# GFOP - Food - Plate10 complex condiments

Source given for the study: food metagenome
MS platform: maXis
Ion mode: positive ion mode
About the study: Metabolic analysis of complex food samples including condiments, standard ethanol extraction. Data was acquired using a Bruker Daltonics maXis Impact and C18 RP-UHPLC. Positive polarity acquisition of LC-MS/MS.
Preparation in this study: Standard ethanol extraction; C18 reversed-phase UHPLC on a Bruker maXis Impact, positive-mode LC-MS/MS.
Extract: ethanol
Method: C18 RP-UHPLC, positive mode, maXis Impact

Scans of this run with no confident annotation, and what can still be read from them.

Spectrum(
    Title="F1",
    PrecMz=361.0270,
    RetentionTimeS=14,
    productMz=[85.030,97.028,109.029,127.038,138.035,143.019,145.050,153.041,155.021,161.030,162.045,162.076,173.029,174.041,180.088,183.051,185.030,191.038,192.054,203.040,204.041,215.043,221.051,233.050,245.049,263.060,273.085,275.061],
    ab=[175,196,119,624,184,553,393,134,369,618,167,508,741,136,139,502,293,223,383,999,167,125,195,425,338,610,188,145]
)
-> Small ions: 97.028 C5H5O2+.

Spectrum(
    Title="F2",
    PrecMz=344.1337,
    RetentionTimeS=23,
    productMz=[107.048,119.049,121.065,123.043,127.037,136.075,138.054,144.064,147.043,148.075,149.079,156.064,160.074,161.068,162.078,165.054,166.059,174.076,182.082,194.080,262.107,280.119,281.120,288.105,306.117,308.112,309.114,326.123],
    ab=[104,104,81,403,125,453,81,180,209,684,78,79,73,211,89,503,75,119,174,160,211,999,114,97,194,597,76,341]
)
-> Composition C15H22NO8+; not identified further. Likely class: Carboxylic acids and derivatives.
Annotated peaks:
  107.048 C7H7O+
  119.049 C8H7O+
  121.065 C8H9O+
  123.043 C7H7O2+
  136.075 C8H10NO+
  138.054 C7H8NO2+
  147.043 C9H7O2+
  148.075 C9H10NO+
  156.064 C7H10NO3+
  165.054 C9H9O3+
  174.076 C7H12NO4+
  194.080 C10H12NO3+
  262.107 C14H16NO4+ (CH6O4 lost)
  306.117 C12H20NO8+ (C3H2 lost)
  308.112 C15H18NO6+ (2 H2O lost)
  326.123 C15H20NO7+ (H2O lost)

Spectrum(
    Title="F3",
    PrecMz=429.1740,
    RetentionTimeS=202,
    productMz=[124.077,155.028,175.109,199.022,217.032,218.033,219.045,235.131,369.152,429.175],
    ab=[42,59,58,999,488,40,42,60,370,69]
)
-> Likely formula C18H30O10 ([M+Na]+, ion C18H30NaO10+).
Annotated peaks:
  175.109 C10H16NaO+
  199.022 C6H8NaO6+
  217.032 C6H10NaO7+
  235.131 C12H20NaO3+
  369.152 C16H26NaO8+ (C2H4O2 lost)
  429.175 C18H30NaO10+ (precursor)

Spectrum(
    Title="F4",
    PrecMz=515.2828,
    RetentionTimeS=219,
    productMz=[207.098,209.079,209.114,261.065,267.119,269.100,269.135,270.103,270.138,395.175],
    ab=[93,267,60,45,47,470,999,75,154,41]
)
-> Tentative composition C24H44NaO10+.
Annotated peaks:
  207.098 C10H16NaO3+
  209.079 C9H14NaO4+
  209.114 C10H18NaO3+
  267.119 C12H20NaO5+
  269.100 C11H18NaO6+
  269.135 C12H22NaO5+

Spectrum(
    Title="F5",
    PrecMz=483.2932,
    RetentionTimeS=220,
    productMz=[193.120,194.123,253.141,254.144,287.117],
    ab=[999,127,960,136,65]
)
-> Tentative composition C24H44NaO8+.
Annotated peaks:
  193.120 C10H18NaO2+
  253.141 C12H22NaO4+

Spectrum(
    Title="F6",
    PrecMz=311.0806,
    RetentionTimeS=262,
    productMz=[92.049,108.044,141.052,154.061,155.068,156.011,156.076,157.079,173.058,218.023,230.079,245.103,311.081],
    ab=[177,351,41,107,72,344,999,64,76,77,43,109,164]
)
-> Likely Sulfadimethoxine, COc1cc(NS(=O)(=O)c2ccc(N)cc2)nc(OC)n1 (C12H14N4O4S, [M+H]+). Likely class: Benzene and substituted derivatives.
Annotated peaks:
  92.049 C6H6N+ (piece *c1ccc(N)cc1)
  108.044 C6H6NO+
  154.061 C6H8N3O2+ (piece *Nc1cc(OC)nc(OC)n1)
  156.011 C6H6NO2S+ (piece *S(=O)(=O)c1ccc(N)cc1)
  156.076 C6H10N3O2+ (piece *Nc1cc(OC)nc(OC)n1)
  218.023 C6H8N3O4S+ (piece *S(=O)(=O)Nc1cc(OC)nc(OC)n1)
  245.103 C12H13N4O2+ (H2O2S lost)
  311.081 C12H15N4O4S+ (precursor)
Chance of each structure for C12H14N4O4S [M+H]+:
  Sulfadimethoxine, COc1cc(NS(=O)(=O)c2ccc(N)cc2)nc(OC)n1, p=0.79
  sulphamoprine, COc1cc(OC)nc(NS(=O)(=O)c2ccc(N)cc2)n1, p=0.09
  Sulfadoxine, COc1ncnc(NS(=O)(=O)c2ccc(N)cc2)c1OC, p=0.05
  not listed, p=0.07

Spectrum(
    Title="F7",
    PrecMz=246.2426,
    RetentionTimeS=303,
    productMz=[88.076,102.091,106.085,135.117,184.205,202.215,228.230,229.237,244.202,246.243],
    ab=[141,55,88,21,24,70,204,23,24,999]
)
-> Composition C14H32NO2+; not identified further. Likely class: Fatty Acyls.
Annotated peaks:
  184.205 C12H26N+ (C2H6O2 lost)
  246.243 C14H32NO2+ (precursor)

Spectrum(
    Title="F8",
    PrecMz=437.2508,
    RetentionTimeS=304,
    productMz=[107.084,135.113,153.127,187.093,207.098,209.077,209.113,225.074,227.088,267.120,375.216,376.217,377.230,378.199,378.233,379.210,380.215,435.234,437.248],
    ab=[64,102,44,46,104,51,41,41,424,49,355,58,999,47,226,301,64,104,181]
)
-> Likely formula C22H38O7 ([M+Na]+, ion C22H38NaO7+).
Annotated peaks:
  107.084 C8H11+
  153.127 C10H17O+
  187.093 C7H16NaO4+
  207.098 C10H16NaO3+
  209.077 C9H14NaO4+
  209.113 C10H18NaO3+
  227.088 C9H16NaO5+
  267.120 C12H20NaO5+
  377.230 C20H34NaO5+ (C2H4O2 lost)
  437.248 C22H38NaO7+ (precursor)

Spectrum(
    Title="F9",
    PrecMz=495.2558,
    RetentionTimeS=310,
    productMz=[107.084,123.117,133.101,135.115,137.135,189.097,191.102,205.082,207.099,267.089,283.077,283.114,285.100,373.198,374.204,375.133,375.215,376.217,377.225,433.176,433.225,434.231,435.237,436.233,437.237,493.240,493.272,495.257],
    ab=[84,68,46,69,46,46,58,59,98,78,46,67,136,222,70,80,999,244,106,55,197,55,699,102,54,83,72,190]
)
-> Tentative composition C24H40NaO9+.
Annotated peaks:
  107.084 C8H11+
  123.117 C9H15+
  133.101 C10H13+
  205.082 C10H14NaO3+
  207.099 C10H16NaO3+
  283.077 C11H16NaO7+
  283.114 C12H20NaO6+
  373.198 C20H30NaO5+
  435.237 C24H35O7+ (H5NaO2 lost)
  495.257 C24H40NaO9+ (precursor)

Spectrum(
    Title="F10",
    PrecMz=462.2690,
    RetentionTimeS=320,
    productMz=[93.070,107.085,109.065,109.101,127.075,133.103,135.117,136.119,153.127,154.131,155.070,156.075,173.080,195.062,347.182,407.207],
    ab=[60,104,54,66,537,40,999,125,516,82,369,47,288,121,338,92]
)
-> Small ions: 155.070 C8H11O3+, 153.127 C10H17O+, 127.075 C7H11O2+, 109.101 C8H13+, 109.065 C7H9O+, 107.085 C8H11+, 93.070 C7H9+.

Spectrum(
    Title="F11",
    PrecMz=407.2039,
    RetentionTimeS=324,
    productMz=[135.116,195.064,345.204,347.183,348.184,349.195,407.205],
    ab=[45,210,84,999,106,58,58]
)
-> Likely formula C20H32O7 ([M+Na]+, ion C20H32NaO7+).
Annotated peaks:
  195.064 C10H11O4+
  345.204 C19H30NaO4+ (CH2O3 lost)
  407.205 C20H32NaO7+ (precursor)
Chance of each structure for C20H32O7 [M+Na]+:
  CCC1CC(C)C(=O)C=CC=CC(O)C(C)OC(=O)CC(O)C(OC)C1O, p=0.21
  CCC1C(O)C(C)C(=O)C=CC=CCC(C)OC(=O)CC(O)C(OC)C1O, p=0.13
  not listed, p=0.66

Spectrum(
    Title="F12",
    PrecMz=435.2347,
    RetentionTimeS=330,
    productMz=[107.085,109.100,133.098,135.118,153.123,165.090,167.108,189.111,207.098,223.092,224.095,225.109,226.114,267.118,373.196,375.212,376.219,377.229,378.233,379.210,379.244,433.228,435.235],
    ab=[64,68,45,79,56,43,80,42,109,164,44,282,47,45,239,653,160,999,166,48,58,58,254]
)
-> Likely formula C22H36O7 ([M+Na]+, ion C22H36NaO7+).
Annotated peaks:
  107.085 C8H11+
  207.098 C10H16NaO3+
  225.109 C10H18NaO4+
  373.196 C20H30NaO5+ (C2H6O2 lost)
  375.212 C20H32NaO5+ (C2H4O2 lost)
  377.229 C20H34NaO5+ (C2H2O2 lost)
  379.210 C21H31O6+ (CH5NaO lost)
  379.244 C20H36NaO5+ (C2O2 lost)

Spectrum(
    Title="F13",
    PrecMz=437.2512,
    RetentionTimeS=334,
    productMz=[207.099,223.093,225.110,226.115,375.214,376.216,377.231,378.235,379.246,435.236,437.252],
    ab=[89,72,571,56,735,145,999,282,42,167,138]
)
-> Likely formula C22H38O7 ([M+Na]+, ion C22H38NaO7+).
Annotated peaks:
  207.099 C10H16NaO3+
  223.093 C10H16NaO4+
  225.110 C10H18NaO4+
  375.214 C20H32NaO5+ (C2H6O2 lost)
  437.252 C22H38NaO7+ (precursor)

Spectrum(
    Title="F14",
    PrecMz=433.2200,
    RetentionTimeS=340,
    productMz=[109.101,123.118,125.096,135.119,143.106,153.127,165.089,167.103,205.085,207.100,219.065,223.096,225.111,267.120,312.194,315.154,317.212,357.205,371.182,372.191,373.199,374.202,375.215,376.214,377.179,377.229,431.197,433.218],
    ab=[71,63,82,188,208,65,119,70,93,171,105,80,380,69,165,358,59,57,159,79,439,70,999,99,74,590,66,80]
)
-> Tentative composition C22H34NaO7+.
Annotated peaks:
  109.101 C8H13+
  125.096 C8H13O+
  143.106 C8H15O2+
  153.127 C10H17O+
  165.089 C8H14NaO2+
  167.103 C8H16NaO2+
  205.085 C12H13O3+
  207.100 C12H15O3+
  219.065 C12H11O4+
  223.096 C12H15O4+
  225.111 C12H17O4+
  267.120 C12H20NaO5+
  357.205 C22H29O4+ (H5NaO3 lost)
  371.182 C20H28NaO5+ (C2H6O2 lost)
  373.199 C20H30NaO5+ (C2H4O2 lost)
  377.229 C20H34NaO5+ (C2O2 lost)
  433.218 C22H34NaO7+ (precursor)

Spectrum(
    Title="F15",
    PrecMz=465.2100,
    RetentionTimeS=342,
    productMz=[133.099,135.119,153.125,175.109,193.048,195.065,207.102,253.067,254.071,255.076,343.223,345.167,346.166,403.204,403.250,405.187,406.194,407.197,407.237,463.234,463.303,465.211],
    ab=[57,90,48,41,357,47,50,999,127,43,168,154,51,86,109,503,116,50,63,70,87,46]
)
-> Likely formula C22H34O9 ([M+Na]+, ion C22H34NaO9+).
Annotated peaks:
  153.125 C8H18NaO+
  175.109 C10H16NaO+
  193.048 C8H10NaO4+
  195.065 C10H11O4+
  253.067 C10H14NaO6+
  343.223 C20H32NaO3+
  405.187 C20H30NaO7+ (C2H4O2 lost)
  406.194 C20H31NaO7+•
  465.211 C22H34NaO9+ (precursor)
